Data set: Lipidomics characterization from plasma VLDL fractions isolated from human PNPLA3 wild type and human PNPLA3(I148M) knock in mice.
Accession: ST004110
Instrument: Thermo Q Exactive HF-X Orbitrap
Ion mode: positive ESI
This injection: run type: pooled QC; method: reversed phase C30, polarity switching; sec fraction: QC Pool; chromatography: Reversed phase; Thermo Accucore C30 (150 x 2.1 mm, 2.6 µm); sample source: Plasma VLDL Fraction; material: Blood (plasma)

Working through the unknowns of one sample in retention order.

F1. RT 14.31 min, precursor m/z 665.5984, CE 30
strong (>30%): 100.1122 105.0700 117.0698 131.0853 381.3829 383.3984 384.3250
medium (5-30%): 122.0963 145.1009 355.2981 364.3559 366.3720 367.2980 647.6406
Low-mass fragments fit 145.1009 C11H13+, 131.0853 C10H11+, 122.0963 C8H12N+, 117.0698 C9H9+, 105.0700 C8H9+, 100.1122 C6H14N+. The spectrum may be mixed.

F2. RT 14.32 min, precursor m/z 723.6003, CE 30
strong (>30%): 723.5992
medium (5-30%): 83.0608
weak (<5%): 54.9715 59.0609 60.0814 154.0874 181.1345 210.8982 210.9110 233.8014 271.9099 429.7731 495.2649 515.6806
Low-mass fragments fit 83.0608 C4H7N2+, 59.0609 C2H7N2+.

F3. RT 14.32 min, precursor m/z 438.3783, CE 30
strong (>30%): 89.0600 133.0857
medium (5-30%): 151.0961 [C6H15O4+] 177.1121 195.1225 [C8H19O5+] 239.1482 [C10H23O6+ (loss of C13H29N)]
weak (<5%): 107.0705 [C4H11O3+] 133.0645 [C9H9O+] 164.0729 199.1160 199.1903
Ion C23H52NO6+, likely [M+NH4]+ of C23H48O6; structure open. Likely class: Organooxygen compounds. Estimated probability 0.89.
Chance of each structure for C23H48O6 [M+NH4]+: 2-[2-[2-[2-(2-tridecoxyethoxy)ethoxy]ethoxy]ethoxy]ethanol, CCCCCCCCCCCCCOCCOCCOCCOCCOCCO: 0.13; CCCCCCCCCCCC(C)OCCOCCOCCOCCOCCO (in silico): 0.08; CCCCCCCC(CCCCC)OCCOCCOCCOCCOCCO: 0.03; not listed: 0.76

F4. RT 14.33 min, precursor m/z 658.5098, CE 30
strong (>30%): 89.0600 [C4H9O2+] 105.0700 [C8H9+] 133.0857 [C6H13O3+] 358.3097 [C24H40NO+]
medium (5-30%): 87.0444 [C4H7O2+] 177.1118 [C8H17O4+] 359.3133 385.3279 386.3405 443.3804
weak (<5%): 131.0699 [C6H11O3+] 268.2102 435.7162 628.3510
Ion formula probably C33H72NO11+. Estimated probability 0.74. The spectrum may be mixed.

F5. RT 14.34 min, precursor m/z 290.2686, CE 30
strong (>30%): 290.2679 [precursor]
medium (5-30%): 122.0812 [C4H12NO3+ (loss of C12H24)] 214.2702 242.2474 [C15H32NO+ (loss of CH4O2)] 267.2157
weak (<5%): 65.0935 122.1658 164.9274
Ion formula probably C16H36NO3+. Estimated probability 0.65.

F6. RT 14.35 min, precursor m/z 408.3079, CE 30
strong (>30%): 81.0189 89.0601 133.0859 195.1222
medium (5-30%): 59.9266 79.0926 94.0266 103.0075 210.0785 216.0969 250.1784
Low-mass fragments fit 133.0859 C6H13O3+, 89.0601 C4H9O2+. The spectrum may be mixed.

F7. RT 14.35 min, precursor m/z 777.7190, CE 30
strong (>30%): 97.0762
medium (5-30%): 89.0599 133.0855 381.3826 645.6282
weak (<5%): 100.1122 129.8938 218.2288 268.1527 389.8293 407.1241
Low-mass fragments fit 97.0762 C5H9N2+, 89.0599 C4H9O2+.

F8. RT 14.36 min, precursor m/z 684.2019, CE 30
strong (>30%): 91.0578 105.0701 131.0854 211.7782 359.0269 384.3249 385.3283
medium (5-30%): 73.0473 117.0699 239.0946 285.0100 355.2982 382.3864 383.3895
Low-mass fragments fit 131.0854 C10H11+, 117.0699 C9H9+, 105.0701 C8H9+.

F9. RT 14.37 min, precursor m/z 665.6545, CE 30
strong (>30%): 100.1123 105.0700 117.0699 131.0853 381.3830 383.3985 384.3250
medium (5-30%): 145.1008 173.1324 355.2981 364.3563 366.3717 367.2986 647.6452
Ion C42H85N2O3+, likely [M+H]+ of C42H84N2O3; structure open.

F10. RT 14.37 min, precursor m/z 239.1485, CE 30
strong (>30%): 89.0601 [C4H9O2+ (loss of C6H14O4)] 105.0338 [C7H5O+ (loss of C3H18O5)] 133.0861 [C6H13O3+ (loss of C4H10O3)] 163.0751
medium (5-30%): 59.0498 [C3H7O+ (loss of C7H16O5)] 78.9752 115.0122 132.8377
[M+H]+ of C10H22O6; a weak lead is pentaethylene glycol, OCCOCCOCCOCCOCCO or something close to it. Estimated probability 0.62.
Chance of each structure for C10H22O6 [M+H]+: pentaethylene glycol, OCCOCCOCCOCCOCCO: 0.26; not listed: 0.74

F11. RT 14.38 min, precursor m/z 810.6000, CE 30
strong (>30%): 184.0730 [C5H15NO4P+]
medium (5-30%): 86.0967 [C5H12N+] 146.9813 214.2742
weak (<5%): 116.0490 153.9188 175.0892 230.9686 234.1997 414.9371 472.8937 627.5290
Ion C46H85NO8P+, likely [M+H]+ of C46H84NO8P; structure open. This scan alone may not settle the call. Estimated probability 0.93.

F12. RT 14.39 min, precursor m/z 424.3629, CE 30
strong (>30%): 89.0600 133.0856
medium (5-30%): 59.0183 62.0203 71.0859 [C5H11+] 151.0966 [C6H15O4+] 228.0428 239.1487 [C10H23O6+ (loss of C12H27N)] 296.8018 342.7137 409.9022
[M+NH4]+ of C22H46O6; probably Laureth-5, CCCCCCCCCCCCOCCOCCOCCOCCOCCO or a near isomer. Likely class: Organooxygen compounds. Estimated probability 0.86.
Chance of each structure for C22H46O6 [M+NH4]+: Laureth-5, CCCCCCCCCCCCOCCOCCOCCOCCOCCO: 0.33; CCCCCCCCCCC(C)OCCOCCOCCOCCOCCO: 0.06; not listed: 0.61

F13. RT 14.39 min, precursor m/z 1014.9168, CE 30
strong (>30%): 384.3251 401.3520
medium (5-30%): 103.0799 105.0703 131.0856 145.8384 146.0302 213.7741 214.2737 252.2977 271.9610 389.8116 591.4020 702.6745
Low-mass fragments fit 131.0856 C10H11+, 105.0703 C8H9+.

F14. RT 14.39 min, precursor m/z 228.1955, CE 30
strong (>30%): 83.0859 [C6H11+ (loss of C7H15NO2)] 95.0858 [C7H11+ (loss of C6H15NO2)] 97.1014 [C7H13+ (loss of C6H13NO2)] 109.1014 [C8H13+ (loss of C5H13NO2)] 146.0380 175.1476 [C13H19+ (loss of 2 H2O + NH3)] 193.1584 [C13H21O+ (loss of H2O + NH3)] 210.7966
medium (5-30%): 69.0703 [C5H9+ (loss of C8H17NO2)] 81.0703 [C6H9+ (loss of C7H17NO2)] 84.9600 111.0803 [C7H11O+ (loss of C6H15NO)] 133.1012 [C10H13+ (loss of C3H13NO2)] 147.1168 [C11H15+ (loss of C2H11NO2)]
The ion is C13H26NO2+. Estimated probability 1.00.

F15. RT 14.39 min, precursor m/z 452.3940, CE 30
strong (>30%): 89.0600 133.0857
medium (5-30%): 82.9436 82.9466 155.0704 [C8H11O3+] 163.1331 [C8H19O3+] 177.1119 229.1991 235.9483 239.1488 [C10H23O6+] 359.3860 435.9451
[M+NH4]+ of C24H50O6; a weak lead is CCCCCCCCCCCCCCOCCOCCOCCOCCOCCO or something close to it. Estimated probability 0.52.
Chance of each structure for C24H50O6 [M+NH4]+: CCCCCCCCCCCCCCOCCOCCOCCOCCOCCO: 0.42; not listed: 0.58
